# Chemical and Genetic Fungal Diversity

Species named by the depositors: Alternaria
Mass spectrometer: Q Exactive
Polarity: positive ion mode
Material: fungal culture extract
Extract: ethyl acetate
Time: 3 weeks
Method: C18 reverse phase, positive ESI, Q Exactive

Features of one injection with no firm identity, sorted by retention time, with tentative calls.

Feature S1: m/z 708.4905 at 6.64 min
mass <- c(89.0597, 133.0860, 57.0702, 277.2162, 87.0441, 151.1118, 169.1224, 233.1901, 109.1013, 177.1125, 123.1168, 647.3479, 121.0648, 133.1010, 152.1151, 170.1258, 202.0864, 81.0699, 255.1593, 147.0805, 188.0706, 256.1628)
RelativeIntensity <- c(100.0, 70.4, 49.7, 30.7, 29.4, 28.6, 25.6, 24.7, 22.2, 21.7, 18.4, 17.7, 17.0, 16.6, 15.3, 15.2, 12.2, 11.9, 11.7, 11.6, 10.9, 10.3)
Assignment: [M+NH4]+ of C36H66O12; best candidate, uncertain: Octoxynol-11, CC(C)(C)CC(C)(C)c1ccc(OCCOCCOCCOCCOCCOCCOCCOCCOCCOCCOCCO)cc1. Likely class: Benzene and substituted derivatives. This scan alone may not settle the call. Confidence 0.69.
Ranked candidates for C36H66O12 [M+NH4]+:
Octoxynol-11, CC(C)(C)CC(C)(C)c1ccc(OCCOCCOCCOCCOCCOCCOCCOCCOCCOCCOCCO)cc1 69%
CCCCCCCCc1ccc(OCCOCCOCCOCCOCCOCCOCCOCCOCCOCCOCCO)cc1 3%
not listed 28%

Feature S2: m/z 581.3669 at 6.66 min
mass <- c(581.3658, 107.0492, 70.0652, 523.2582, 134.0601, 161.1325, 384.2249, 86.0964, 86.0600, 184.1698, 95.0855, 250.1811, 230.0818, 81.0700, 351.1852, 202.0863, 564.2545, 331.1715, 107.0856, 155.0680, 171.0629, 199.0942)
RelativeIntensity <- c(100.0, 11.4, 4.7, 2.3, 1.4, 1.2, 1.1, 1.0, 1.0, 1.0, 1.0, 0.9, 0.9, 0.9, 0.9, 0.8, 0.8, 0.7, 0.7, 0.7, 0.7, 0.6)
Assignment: Fragments with one fitting formula: 161.1325 C12H17+, 107.0492 C7H7O+, 86.0964 C5H12N+, 86.0600 C4H8NO+, 70.0652 C4H8N+. Commonly read as 70.0652 (proline immonium), though other structures fit.

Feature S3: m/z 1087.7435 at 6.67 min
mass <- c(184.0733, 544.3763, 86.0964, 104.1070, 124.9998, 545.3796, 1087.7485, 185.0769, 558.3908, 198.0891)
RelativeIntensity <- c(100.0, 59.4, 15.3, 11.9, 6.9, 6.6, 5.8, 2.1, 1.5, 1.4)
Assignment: The ion at 544.3763 would be the monomer if this is a proton-bound dimer. Fragments with one fitting formula: 104.1070 C5H14NO+, 86.0964 C5H12N+.

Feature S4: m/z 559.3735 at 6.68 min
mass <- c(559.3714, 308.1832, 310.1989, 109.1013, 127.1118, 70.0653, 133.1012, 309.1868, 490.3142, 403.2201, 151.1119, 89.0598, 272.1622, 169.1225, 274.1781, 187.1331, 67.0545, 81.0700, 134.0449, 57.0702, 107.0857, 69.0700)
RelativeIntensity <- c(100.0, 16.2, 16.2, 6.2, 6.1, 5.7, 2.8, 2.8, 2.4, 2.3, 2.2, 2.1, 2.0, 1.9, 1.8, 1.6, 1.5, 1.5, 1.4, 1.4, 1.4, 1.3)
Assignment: Fragments with one fitting formula: 151.1119 C10H15O+, 133.1012 C10H13+, 127.1118 C8H15O+, 109.1013 C8H13+, 70.0653 C4H8N+. Commonly read as 70.0653 (proline immonium), though other structures fit.

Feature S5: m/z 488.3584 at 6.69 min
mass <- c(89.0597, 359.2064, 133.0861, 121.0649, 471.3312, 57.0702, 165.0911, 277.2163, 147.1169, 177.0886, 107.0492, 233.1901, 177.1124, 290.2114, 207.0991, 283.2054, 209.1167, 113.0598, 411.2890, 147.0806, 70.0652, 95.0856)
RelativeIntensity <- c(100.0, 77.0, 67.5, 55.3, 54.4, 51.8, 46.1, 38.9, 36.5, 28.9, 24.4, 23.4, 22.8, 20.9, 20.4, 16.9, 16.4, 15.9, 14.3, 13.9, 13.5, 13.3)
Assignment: Losses from the precursor: NH3 to 471.3312. [M+NH4]+ of C26H46O7; best candidate, uncertain: CC(C)(C)CC(C)(C)c1ccc(OCCOCCOCCOCCOCCOCCO)cc1. Confidence 0.67.
Ranked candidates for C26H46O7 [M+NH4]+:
CC(C)(C)CC(C)(C)c1ccc(OCCOCCOCCOCCOCCOCCO)cc1 67%
not listed 33%

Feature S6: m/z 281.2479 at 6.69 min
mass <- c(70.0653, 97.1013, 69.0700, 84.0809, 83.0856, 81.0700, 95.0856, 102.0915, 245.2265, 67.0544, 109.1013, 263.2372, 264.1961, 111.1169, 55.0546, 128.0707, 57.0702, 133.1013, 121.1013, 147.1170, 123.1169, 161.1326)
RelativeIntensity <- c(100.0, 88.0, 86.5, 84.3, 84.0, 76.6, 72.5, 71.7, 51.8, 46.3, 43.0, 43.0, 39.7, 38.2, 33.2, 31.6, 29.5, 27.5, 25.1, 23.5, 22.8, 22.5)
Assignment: Losses from the precursor: H2O to 263.2372, 2 H2O to 245.2265. Fragments with one fitting formula: 97.1013 C7H13+, 83.0856 C6H11+, 81.0700 C6H9+, 70.0653 C4H8N+, 69.0700 C5H9+. Commonly read as 70.0653 (proline immonium), though other structures fit.

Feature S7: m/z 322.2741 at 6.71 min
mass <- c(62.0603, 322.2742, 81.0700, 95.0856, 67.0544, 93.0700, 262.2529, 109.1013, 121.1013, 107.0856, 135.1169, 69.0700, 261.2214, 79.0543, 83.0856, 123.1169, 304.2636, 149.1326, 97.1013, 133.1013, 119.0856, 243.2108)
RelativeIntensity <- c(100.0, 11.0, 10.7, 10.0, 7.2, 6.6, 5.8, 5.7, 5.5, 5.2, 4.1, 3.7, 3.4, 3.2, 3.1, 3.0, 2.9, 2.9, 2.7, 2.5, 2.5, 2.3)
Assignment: Tentatively the lipid NAE 18:3 (C20H35NO2, [M+H]+). Confidence 0.97.

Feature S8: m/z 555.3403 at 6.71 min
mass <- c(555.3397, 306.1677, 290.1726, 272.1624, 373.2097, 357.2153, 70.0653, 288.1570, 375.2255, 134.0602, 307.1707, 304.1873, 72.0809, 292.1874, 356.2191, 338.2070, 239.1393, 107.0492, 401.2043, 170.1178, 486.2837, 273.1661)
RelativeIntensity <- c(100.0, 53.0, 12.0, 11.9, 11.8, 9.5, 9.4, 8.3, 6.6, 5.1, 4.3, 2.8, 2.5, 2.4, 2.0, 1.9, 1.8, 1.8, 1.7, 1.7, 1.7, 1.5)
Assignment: Ion formula probably C30H48N2NaO6+. Confidence 0.63.

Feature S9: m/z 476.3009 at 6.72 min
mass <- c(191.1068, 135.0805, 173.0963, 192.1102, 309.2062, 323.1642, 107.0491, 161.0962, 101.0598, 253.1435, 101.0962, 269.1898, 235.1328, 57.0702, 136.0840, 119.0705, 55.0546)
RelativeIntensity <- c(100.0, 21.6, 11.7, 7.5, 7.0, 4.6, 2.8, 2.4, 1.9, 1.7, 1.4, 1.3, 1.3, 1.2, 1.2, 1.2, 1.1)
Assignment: Likely CCCCOCCOCC(O)COc1ccc(C(C)(C)c2ccc(OCC3CO3)cc2)cc1 (C27H38O6, [M+NH4]+). Likely class: Benzene and substituted derivatives. Confidence 0.78.
Ranked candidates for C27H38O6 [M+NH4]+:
CCCCOCCOCC(O)COc1ccc(C(C)(C)c2ccc(OCC3CO3)cc2)cc1 78%
not listed 22%

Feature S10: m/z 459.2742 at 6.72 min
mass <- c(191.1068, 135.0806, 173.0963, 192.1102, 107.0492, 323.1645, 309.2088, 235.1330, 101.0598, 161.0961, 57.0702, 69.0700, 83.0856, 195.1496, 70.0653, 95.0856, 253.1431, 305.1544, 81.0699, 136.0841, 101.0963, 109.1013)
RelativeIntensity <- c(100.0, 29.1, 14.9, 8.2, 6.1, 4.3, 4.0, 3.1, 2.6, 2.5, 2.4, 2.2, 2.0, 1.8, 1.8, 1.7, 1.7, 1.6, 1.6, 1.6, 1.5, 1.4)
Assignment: Likely CCCCOCCOCC(O)COc1ccc(C(C)(C)c2ccc(OCC3CO3)cc2)cc1 (C27H38O6, [M+H]+). Likely class: Benzene and substituted derivatives. Confidence 0.70.
Ranked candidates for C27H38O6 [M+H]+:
CCCCOCCOCC(O)COc1ccc(C(C)(C)c2ccc(OCC3CO3)cc2)cc1 70%
not listed 30%

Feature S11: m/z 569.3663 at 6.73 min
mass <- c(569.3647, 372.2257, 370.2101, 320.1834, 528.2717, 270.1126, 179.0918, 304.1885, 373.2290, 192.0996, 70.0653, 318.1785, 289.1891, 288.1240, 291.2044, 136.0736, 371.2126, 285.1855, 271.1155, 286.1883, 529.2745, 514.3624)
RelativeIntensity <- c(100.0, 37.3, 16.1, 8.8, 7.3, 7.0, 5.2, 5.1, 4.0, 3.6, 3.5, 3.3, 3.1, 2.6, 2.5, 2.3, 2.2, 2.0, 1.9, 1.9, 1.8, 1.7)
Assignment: Fragments with one fitting formula: 70.0653 C4H8N+.

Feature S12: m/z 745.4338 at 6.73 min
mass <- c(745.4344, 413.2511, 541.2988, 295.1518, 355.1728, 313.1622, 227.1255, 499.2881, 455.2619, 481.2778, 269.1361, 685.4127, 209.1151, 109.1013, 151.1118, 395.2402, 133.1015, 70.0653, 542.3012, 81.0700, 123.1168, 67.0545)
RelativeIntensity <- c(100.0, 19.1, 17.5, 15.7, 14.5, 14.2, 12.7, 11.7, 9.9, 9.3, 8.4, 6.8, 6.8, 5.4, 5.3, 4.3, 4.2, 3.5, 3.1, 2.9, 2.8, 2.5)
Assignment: Losses from the precursor: C2H4O2 to 685.4127. Fragments with one fitting formula: 151.1118 C10H15O+, 133.1015 C10H13+, 109.1013 C8H13+, 81.0700 C6H9+, 70.0653 C4H8N+. Commonly read as 70.0653 (proline immonium), though other structures fit.

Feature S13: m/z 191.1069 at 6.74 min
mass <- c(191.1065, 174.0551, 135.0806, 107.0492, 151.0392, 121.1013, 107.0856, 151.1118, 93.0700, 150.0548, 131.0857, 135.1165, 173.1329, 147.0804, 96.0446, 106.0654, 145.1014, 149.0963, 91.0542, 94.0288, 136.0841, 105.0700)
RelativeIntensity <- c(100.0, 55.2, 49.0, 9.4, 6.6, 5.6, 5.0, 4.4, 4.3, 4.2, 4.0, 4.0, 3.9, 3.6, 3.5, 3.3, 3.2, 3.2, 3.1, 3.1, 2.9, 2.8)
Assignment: Composition C12H15O2+; not identified further. Confidence 1.00.

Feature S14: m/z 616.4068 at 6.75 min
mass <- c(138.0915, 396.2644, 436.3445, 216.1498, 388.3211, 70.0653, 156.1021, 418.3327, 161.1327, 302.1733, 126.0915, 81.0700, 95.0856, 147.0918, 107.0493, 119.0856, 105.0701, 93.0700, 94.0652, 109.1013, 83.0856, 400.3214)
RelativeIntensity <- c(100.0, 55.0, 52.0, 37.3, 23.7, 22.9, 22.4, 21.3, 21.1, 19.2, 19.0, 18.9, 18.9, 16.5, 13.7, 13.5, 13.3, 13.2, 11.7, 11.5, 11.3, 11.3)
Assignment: Losses from the precursor: C6H12O6 to 436.3445. Ion C32H58NO10+, likely [M+H]+ of C32H57NO10; structure open. Confidence 0.84.

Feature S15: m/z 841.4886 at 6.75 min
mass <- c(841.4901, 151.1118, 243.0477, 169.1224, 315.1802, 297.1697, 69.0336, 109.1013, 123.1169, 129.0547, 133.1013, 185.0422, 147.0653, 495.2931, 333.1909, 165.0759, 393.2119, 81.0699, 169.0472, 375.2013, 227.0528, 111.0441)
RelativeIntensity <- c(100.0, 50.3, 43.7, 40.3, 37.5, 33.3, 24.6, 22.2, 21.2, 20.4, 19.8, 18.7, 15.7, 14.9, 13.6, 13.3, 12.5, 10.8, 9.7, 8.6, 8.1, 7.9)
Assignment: Fragments with one fitting formula: 169.1224 C10H17O2+, 151.1118 C10H15O+, 123.1169 C9H15+, 109.1013 C8H13+, 69.0336 C4H5O+.

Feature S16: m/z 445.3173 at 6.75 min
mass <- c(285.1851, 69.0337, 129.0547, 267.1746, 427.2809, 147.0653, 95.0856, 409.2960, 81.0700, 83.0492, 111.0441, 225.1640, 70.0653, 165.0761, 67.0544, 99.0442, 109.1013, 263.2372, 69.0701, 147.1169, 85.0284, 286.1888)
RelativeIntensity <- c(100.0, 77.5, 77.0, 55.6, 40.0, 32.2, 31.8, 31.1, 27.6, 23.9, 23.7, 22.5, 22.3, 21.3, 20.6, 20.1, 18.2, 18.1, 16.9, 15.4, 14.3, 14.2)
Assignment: Losses from the precursor: 2 H2O to 409.2960. Fragments with one fitting formula: 147.0653 C6H11O4+, 129.0547 C6H9O3+, 95.0856 C7H11+, 81.0700 C6H9+, 69.0337 C4H5O+. Candidate ion formulas, none certain: C25H41N4O3+, score 0.43.

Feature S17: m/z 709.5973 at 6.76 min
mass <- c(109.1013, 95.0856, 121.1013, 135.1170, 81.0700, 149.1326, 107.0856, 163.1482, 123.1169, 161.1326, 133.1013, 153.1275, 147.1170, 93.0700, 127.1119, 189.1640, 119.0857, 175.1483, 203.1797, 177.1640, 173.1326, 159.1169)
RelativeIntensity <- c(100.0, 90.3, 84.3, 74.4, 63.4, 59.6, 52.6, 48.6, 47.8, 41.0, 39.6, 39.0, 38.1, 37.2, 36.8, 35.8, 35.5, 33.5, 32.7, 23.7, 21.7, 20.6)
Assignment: Fragments with one fitting formula: 135.1170 C10H15+, 121.1013 C9H13+, 109.1013 C8H13+, 95.0856 C7H11+, 81.0700 C6H9+. Candidate ion formulas, none certain: C43H81O7+, score 0.86. If right, neutral C43H80O7, [M+H]+.

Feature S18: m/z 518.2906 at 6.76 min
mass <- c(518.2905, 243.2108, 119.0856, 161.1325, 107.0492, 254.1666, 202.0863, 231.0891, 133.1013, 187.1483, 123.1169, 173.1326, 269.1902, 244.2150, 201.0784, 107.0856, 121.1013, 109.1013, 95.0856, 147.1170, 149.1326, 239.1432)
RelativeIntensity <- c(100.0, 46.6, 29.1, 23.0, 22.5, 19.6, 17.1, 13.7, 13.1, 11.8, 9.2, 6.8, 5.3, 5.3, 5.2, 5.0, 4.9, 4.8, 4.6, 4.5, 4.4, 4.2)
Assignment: Ion C32H40NO5+, likely [M+H]+ of C32H39NO5; structure open. This scan alone may not settle the call. Confidence 0.91.
Ranked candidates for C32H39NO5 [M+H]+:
C=CC1(C)C=C(C)C2C3C(Oc4ccc(cc4)CC4(O)NC(=O)C5(OC45)C(=O)C31)C1C(C)CC(C)CC21C 17%
not listed 83%

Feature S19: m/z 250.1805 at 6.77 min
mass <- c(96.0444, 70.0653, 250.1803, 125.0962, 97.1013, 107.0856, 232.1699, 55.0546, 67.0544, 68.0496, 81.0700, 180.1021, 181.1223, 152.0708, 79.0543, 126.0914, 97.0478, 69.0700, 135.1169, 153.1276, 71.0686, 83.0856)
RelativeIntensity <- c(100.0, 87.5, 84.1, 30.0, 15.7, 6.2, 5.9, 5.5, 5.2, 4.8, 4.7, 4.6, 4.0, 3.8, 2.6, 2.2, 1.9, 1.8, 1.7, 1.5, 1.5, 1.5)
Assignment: [M+H]+ of C15H23NO2; best candidate, uncertain: 1-(2,3-dihydro-1H-pyrrol-1-yl)-2-methyldec-8-ene-1,3-dione, CC=CCCCCC(=O)C(C)C(=O)N1C=CCC1. Confidence 0.51.
Ranked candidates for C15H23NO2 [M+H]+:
1-(2,3-dihydro-1H-pyrrol-1-yl)-2-methyldec-8-ene-1,3-dione, CC=CCCCCC(=O)C(C)C(=O)N1C=CCC1 51%
not listed 49%

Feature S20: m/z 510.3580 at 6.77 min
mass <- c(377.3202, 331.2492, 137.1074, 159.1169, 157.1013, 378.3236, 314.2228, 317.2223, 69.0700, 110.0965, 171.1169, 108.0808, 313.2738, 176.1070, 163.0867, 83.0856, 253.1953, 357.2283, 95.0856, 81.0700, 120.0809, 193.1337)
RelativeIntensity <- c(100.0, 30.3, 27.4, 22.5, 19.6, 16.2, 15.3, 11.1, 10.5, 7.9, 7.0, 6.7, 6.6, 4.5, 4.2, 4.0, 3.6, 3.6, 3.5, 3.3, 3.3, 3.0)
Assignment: Ion formula probably C32H48NO4+. Confidence 0.88.

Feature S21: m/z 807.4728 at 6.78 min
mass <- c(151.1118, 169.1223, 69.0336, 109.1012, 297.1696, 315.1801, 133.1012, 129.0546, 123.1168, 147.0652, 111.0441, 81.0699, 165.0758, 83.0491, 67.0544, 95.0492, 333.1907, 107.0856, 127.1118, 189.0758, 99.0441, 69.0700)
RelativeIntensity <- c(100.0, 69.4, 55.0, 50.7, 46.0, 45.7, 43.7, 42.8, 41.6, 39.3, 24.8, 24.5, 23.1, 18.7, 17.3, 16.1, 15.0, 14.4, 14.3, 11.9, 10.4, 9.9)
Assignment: Fragments with one fitting formula: 169.1223 C10H17O2+, 151.1118 C10H15O+, 133.1012 C10H13+, 109.1012 C8H13+, 69.0336 C4H5O+.

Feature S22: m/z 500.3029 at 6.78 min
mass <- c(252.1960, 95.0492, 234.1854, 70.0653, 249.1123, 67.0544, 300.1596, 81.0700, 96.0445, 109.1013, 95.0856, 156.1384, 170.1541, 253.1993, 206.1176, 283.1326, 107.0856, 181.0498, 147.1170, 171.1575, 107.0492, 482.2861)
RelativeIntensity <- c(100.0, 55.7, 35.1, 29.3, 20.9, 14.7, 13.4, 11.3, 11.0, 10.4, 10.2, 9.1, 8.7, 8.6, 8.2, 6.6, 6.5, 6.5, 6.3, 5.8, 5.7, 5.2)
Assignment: Fragments with one fitting formula: 96.0445 C5H6NO+, 95.0492 C6H7O+, 81.0700 C6H9+, 70.0653 C4H8N+, 67.0544 C5H7+. Commonly read as 70.0653 (proline immonium), though other structures fit. Candidate ion formulas, none certain: C26H46NO6S+, score 0.14.
